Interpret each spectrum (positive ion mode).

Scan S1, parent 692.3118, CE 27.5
70.0659 [0.046]
85.0291 [0.044] (C4H5O2+)
128.0707 [0.059]
185.0961 [0.063] (C13H13O+)
189.0909 [0.050] (C12H13O2+)
201.0912 [0.123] (C13H13O2+)
213.0910 [0.260] (C14H13O2+)
227.1073 [0.047] (C15H15O2+)
227.1425 [0.078] (C16H19O+)
237.1275 [0.077] (C17H17O+)
240.1147 [0.037]
255.1038 [0.033]
255.1379 [0.846] (C17H19O2+)
269.1534 [0.039]
273.1486 [0.066] (C17H21O3+)
297.1484 [0.151] (C19H21O3+)
315.1589 [1.000] (C19H23O4+)
333.1690 [0.078]
Annotation: Ion formula probably C31H50NO16+.

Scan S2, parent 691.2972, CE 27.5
122.0967 [0.100] (C8H12N+)
150.0914 [0.308] (C9H12NO+)
237.1024 [0.134] (C15H13N2O+)
249.1025 [0.216] (C16H13N2O+)
265.0974 [0.148] (C16H13N2O2+)
277.0972 [0.160] (C17H13N2O2+)
279.1123 [0.118] (C17H15N2O2+)
293.0924 [0.314] (C17H13N2O3+)
307.1076 [0.084] (C18H15N2O3+)
339.1343 [0.193] (C19H19N2O4+)
351.0973 [0.163] (C19H15N2O5+)
365.1124 [0.099]
397.1396 [0.237] (C21H21N2O6+)
472.1508 [0.258] (C26H22N3O6+)
534.2236 [1.000] (C29H32N3O7+)
535.2313 [0.527] (C29H33N3O7+•)
552.2339 [0.310] (C29H34N3O8+)
641.2604 [0.237] (C35H37N4O8+)
Annotation: Ion formula probably C36H43N4O10+.

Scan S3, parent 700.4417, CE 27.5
67.0549 [0.145] (C5H7+)
69.0706 [0.075] (C5H9+)
71.0797 [0.088]
85.0653 [0.124] (C5H9O+)
147.0441 [0.070] (C9H7O2+)
159.0445 [0.079] (C10H7O2+)
175.0391 [1.000] (C10H7O3+)
187.0391 [0.266] (C11H7O3+)
189.0552 [0.070] (C11H9O3+)
226.0623 [0.101] (C14H10O3+•)
229.0854 [0.285] (C14H13O3+)
241.0863 [0.310] (C15H13O3+)
243.1017 [0.222] (C15H15O3+)
247.0964 [0.515] (C14H15O4+)
259.0968 [0.089] (C15H15O4+)
295.1324 [0.158] (C19H19O3+)
313.1432 [0.377] (C19H21O4+)
331.1534 [0.161]
Annotation: C40H62NO9+; most likely C40H58O9 as [M+NH4]+. No structure assigned.

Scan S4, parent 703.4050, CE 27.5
69.0343 [0.115] (C4H5O+)
81.0341 [0.102] (C5H5O+)
81.0705 [0.091] (C6H9+)
85.0290 [0.154] (C4H5O2+)
91.0548 [0.104] (C7H7+)
93.0704 [0.153] (C7H9+)
95.0860 [0.161] (C7H11+)
97.0288 [0.086] (C5H5O2+)
105.0703 [0.121] (C8H9+)
107.0859 [0.160] (C8H11+)
109.0288 [0.082] (C6H5O2+)
109.1015 [0.172] (C8H13+)
119.0858 [0.189] (C9H11+)
121.1014 [0.114] (C9H13+)
127.0392 [0.131] (C6H7O3+)
133.1013 [0.118] (C10H13+)
659.4149 [0.187] (C38H59O9+)
703.4048 [1.000] (C39H59O11+ precursor)
Annotation: Ion formula probably C39H59O11+.

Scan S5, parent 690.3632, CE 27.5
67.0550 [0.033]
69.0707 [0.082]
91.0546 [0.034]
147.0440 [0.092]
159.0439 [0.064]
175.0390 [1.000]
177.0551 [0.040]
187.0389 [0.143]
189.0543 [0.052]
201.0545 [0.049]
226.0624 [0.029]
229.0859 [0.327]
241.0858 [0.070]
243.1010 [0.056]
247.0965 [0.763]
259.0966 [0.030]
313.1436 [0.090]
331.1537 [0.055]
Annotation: Formula candidates: C40H52NO9+ 0.56. Top candidate: [M+H]+ of C40H51NO9. Under C40H52NO9+: fragment formulas: 331.1537 C19H23O5+, 313.1436 C19H21O4+, 247.0965 C14H15O4+, 243.1010 C15H15O3+, 241.0858 C15H13O3+, 229.0859 C14H13O3+, 201.0545 C12H9O3+, 189.0543 C11H9O3+, 187.0389 C11H7O3+, 177.0551 C10H9O3+, 175.0390 C10H7O3+, 159.0439 C10H7O2+, 147.0440 C9H7O2+, 69.0707 C5H9+.

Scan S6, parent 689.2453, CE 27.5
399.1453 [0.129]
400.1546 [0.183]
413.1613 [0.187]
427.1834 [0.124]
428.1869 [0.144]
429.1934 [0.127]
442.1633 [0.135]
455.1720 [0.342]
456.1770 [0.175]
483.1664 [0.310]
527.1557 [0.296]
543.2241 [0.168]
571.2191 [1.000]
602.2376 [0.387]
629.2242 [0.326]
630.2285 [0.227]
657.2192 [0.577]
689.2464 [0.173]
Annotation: Mass differences fit CH4O to 657.2192, C2H4O2 to 629.2242. Formula candidates: C35H37N4O11+ 0.10.

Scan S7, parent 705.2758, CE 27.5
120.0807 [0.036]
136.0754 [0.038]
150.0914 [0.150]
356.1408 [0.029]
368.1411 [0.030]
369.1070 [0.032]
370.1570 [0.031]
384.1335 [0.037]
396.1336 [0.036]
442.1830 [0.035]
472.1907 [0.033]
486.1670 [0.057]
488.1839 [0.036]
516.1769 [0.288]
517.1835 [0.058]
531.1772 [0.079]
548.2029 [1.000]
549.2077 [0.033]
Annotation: Fragments with one fitting formula: 150.0914 C9H12NO+.

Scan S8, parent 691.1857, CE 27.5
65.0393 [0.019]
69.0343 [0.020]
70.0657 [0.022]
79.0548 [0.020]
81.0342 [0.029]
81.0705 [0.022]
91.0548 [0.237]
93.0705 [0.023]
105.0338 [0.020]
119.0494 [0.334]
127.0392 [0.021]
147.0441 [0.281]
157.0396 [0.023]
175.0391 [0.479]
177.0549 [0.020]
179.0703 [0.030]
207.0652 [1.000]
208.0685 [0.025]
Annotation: Formula candidates: C32H35O17+ 0.65. Top candidate: [M+H]+ of C32H34O17. Under C32H35O17+: peaks explained: 207.0652 C11H11O4+, 175.0391 C10H7O3+, 147.0441 C9H7O2+, 119.0494 C8H7O+, 91.0548 C7H7+.

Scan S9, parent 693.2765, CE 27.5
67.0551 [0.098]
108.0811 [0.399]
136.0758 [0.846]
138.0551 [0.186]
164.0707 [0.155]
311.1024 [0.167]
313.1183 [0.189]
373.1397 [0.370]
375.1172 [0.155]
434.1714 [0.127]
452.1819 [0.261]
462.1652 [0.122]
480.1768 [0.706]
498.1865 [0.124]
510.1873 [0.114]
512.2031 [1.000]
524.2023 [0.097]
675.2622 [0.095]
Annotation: Fragments with one fitting formula: 138.0551 C7H8NO2+, 136.0758 C8H10NO+, 108.0811 C7H10N+. Often a marker: 136.0758 (tyrosine immonium); isomers are possible. Formula candidates: C35H41N4O11+ 0.26.

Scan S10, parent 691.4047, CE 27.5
67.0551 [0.120] (C5H7+)
81.0342 [0.077] (C5H5O+)
81.0706 [0.152] (C6H9+)
85.0290 [0.094] (C4H5O2+)
93.0704 [0.095] (C7H9+)
95.0860 [0.304] (C7H11+)
105.0703 [0.082] (C8H9+)
107.0859 [0.142] (C8H11+)
109.1016 [0.211] (C8H13+)
119.0858 [0.122] (C9H11+)
121.1015 [0.138] (C9H13+)
123.1171 [0.073] (C9H15+)
127.0393 [0.087] (C6H7O3+)
127.0755 [0.420] (C7H11O2+)
133.1013 [0.136] (C10H13+)
135.1169 [0.102] (C10H15+)
425.3415 [0.119] (C29H45O2+)
691.4047 [1.000] (C38H59O11+ precursor)
Annotation: Ion formula probably C38H59O11+.

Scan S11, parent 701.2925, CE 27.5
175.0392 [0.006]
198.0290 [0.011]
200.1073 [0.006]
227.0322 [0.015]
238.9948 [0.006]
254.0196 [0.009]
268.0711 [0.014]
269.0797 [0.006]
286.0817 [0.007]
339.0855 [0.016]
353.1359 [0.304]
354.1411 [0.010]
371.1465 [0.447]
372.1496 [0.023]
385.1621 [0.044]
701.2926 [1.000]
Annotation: Unassigned.

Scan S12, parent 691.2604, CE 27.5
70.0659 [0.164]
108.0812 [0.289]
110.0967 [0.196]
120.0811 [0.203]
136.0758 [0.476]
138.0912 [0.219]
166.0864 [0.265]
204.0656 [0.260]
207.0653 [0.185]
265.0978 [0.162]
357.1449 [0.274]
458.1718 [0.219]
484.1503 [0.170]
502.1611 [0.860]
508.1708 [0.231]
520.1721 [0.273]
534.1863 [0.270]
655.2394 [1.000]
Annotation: Mass differences fit 2 H2O to 655.2394. Fragments with one fitting formula: 138.0912 C8H12NO+, 136.0758 C8H10NO+, 120.0811 C8H10N+, 110.0967 C7H12N+, 108.0812 C7H10N+. Often a marker: 136.0758 (tyrosine immonium), 120.0811 (phenylalanine immonium); isomers are possible. Formula candidates: C35H39N4O11+ 0.32.

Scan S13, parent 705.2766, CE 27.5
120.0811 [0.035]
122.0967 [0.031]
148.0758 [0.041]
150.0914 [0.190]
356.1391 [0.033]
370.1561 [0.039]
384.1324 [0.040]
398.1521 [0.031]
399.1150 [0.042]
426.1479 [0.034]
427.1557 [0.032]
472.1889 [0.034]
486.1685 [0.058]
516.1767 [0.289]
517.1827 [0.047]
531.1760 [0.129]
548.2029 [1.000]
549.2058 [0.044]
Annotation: Fragments with one fitting formula: 150.0914 C9H12NO+. Formula candidates: C36H41N4O11+ 0.12.

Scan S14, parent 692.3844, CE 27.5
55.0551 [0.241] (C4H7+)
67.0551 [0.604] (C5H7+)
79.0549 [0.426] (C6H7+)
81.0342 [0.369] (C5H5O+)
81.0705 [0.714] (C6H9+)
83.0498 [0.226] (C5H7O+)
91.0548 [0.316] (C7H7+)
93.0704 [0.576] (C7H9+)
95.0861 [0.313] (C7H11+)
107.0861 [0.347] (C8H11+)
121.1015 [0.233] (C9H13+)
163.1119 [0.324] (C11H15O+)
269.1746 [0.316] (C15H25O4+)
459.2739 [0.331]
477.2850 [0.935]
495.2956 [1.000] (C27H43O8+)
621.3262 [0.382] (C33H49O11+)
639.3394 [0.296] (C33H51O12+)
Annotation: Tentatively the lipid MGDG 24:4;O4 (C33H54O14, [M+NH4]+).

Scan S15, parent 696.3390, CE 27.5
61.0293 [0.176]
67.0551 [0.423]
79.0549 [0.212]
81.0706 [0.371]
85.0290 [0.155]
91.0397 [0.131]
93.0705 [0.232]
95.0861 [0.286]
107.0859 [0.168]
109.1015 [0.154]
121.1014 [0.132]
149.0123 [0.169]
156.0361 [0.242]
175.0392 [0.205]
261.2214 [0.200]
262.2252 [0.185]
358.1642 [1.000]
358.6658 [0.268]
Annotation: Fragments with one fitting formula: 121.1014 C9H13+, 109.1015 C8H13+, 107.0859 C8H11+, 95.0861 C7H11+, 93.0705 C7H9+.

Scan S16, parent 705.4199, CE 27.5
81.0706 [0.175] (C6H9+)
85.0291 [0.162] (C4H5O2+)
93.0704 [0.171] (C7H9+)
95.0861 [0.410] (C7H11+)
105.0339 [0.454] (C7H5O+)
107.0860 [0.260] (C8H11+)
109.1016 [0.397] (C8H13+)
119.0859 [0.192] (C9H11+)
121.1015 [0.456] (C9H13+)
123.0808 [0.201] (C8H11O+)
123.1171 [0.155] (C9H15+)
133.1013 [0.177] (C10H13+)
147.1170 [0.142] (C11H15+)
162.0915 [0.149]
421.3468 [0.191] (C30H45O+)
439.3573 [1.000] (C30H47O2+)
477.2174 [0.783]
477.7193 [0.148]
Annotation: Ion formula probably C39H61O11+.

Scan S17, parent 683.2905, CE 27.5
69.0342 [0.054] (C4H5O+)
81.0342 [0.070] (C5H5O+)
85.0291 [0.067] (C4H5O2+)
109.0288 [0.046] (C6H5O2+)
109.1015 [0.046] (C8H13+)
133.0285 [0.258] (C8H5O2+)
135.0441 [0.108] (C8H7O2+)
147.0441 [0.061] (C9H7O2+)
151.0390 [0.121] (C8H7O3+)
157.0650 [0.048] (C11H9O+)
171.0804 [0.116] (C12H11O+)
185.0960 [0.066] (C13H13O+)
213.0918 [0.046] (C14H13O2+)
213.1270 [0.085] (C15H17O+)
255.1380 [1.000] (C17H19O2+)
273.1482 [0.093] (C17H21O3+)
399.1804 [0.075] (C23H27O6+)
417.1910 [0.107] (C23H29O7+)
Annotation: Ion formula probably C33H47O15+.

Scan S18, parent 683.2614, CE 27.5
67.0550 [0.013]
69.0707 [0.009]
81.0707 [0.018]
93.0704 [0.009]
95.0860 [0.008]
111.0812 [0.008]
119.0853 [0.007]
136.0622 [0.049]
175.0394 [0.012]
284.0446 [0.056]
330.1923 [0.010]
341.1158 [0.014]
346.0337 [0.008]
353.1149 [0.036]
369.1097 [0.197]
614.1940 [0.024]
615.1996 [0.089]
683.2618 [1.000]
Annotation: Mass differences fit C5H8 to 615.1996. Fragments with one fitting formula: 136.0622 C5H6N5+. Often a marker: 136.0622 (protonated adenine); isomers are possible.

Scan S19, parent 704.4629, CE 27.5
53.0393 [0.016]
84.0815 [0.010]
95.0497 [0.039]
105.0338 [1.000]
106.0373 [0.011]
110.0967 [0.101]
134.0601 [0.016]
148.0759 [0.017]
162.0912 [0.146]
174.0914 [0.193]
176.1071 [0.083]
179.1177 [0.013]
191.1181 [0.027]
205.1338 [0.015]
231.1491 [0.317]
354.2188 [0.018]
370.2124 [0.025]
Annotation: Fragments with one fitting formula: 162.0912 C10H12NO+, 110.0967 C7H12N+. Formula candidates: C42H62N3O6+ 0.24.

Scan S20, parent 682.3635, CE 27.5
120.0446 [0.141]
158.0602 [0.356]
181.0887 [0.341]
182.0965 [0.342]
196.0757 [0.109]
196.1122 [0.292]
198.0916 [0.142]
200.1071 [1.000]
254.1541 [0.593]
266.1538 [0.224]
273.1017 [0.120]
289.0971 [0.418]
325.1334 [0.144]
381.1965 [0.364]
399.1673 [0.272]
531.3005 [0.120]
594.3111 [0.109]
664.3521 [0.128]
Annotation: Unassigned.

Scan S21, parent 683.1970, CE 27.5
69.0343 [0.013]
83.0497 [0.011]
85.0291 [0.013]
91.0548 [0.014]
105.0339 [0.044] (C7H5O+)
119.0495 [0.023]
153.0184 [0.046] (C7H5O4+)
251.0909 [0.012]
271.0601 [1.000] (C15H11O5+)
272.0633 [0.019]
433.1136 [0.010]
Annotation: Ion formula probably C34H35O15+.

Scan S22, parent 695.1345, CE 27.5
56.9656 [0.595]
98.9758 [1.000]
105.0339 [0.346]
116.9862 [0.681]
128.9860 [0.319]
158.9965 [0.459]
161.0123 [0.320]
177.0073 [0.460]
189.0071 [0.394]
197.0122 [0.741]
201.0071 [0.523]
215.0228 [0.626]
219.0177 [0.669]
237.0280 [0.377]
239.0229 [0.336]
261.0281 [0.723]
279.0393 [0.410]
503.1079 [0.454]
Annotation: Unassigned.

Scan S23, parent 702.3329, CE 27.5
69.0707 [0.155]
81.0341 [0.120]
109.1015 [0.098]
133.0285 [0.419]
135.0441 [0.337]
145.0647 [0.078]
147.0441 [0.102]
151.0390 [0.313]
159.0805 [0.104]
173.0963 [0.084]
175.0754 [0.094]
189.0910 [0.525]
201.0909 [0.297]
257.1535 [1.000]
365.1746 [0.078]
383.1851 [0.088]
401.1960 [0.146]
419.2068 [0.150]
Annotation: Formula candidates: C33H52NO15+ 0.75. Top candidate: [M+NH4]+ of C33H48O15. Under C33H52NO15+: main product ions: 419.2068 C23H31O7+, 401.1960 C23H29O6+, 383.1851 C23H27O5+, 365.1746 C23H25O4+, 257.1535 C17H21O2+, 201.0909 C13H13O2+, 189.0910 C12H13O2+, 175.0754 C11H11O2+, 173.0963 C12H13O+, 159.0805 C11H11O+, 151.0390 C8H7O3+, 147.0441 C9H7O2+, 145.0647 C10H9O+, 135.0441 C8H7O2+, 133.0285 C8H5O2+, 109.1015 C8H13+, 81.0341 C5H5O+, 69.0707 C5H9+.

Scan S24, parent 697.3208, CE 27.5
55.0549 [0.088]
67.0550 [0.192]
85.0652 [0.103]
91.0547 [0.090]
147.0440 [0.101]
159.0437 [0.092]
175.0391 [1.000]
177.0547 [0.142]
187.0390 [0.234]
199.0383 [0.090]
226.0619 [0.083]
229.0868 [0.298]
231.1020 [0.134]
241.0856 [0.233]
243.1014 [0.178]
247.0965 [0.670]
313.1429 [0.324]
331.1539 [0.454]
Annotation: Fragments with one fitting formula: 91.0547 C7H7+, 85.0652 C5H9O+.

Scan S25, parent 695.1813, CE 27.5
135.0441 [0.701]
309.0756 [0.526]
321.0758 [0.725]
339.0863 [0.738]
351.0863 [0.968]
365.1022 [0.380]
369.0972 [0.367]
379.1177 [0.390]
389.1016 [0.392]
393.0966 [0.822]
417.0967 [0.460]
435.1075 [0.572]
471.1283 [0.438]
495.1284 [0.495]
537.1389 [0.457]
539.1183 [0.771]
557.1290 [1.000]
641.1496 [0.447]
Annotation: Mass differences fit 3 H2O to 641.1496.

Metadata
Organism listed for the study: Citrus trifoliata
Instrument: Q Exactive
Title: Reference metabolome of Citrus trifoliata, several tissues, redundant spectra removed
